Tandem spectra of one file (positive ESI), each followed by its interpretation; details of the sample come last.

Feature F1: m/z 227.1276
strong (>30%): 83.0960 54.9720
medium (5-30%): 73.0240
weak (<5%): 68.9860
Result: Ion formula C12H19O4+; adduct and structure open. A better scan would help confirm this. Much of the strong signal is not assigned to this ion. Retention 54.3 min.

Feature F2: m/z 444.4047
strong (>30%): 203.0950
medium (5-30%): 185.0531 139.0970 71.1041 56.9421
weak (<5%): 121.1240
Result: Best ion formula, uncertain: C26H54NO4+. A better scan would help confirm this. Retention 54.3 min.

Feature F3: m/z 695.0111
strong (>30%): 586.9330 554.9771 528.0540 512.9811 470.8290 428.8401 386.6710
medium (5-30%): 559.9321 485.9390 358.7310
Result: Reads as inorganic or metal-containing ion. Estimated probability 0.65. Retention 54.3 min.

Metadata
Sample origin: Homo sapiens
Acquired on: Orbitrap Eclipse
Preparation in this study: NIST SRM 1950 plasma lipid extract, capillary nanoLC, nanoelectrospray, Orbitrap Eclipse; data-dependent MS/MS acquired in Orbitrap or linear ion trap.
Method: MS/MS in quadrupole linear ion trap
Material: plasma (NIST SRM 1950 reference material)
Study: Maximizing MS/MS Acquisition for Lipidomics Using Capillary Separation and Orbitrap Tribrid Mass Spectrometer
Keywords: lipidomics, nanoLC, tribrid instrument
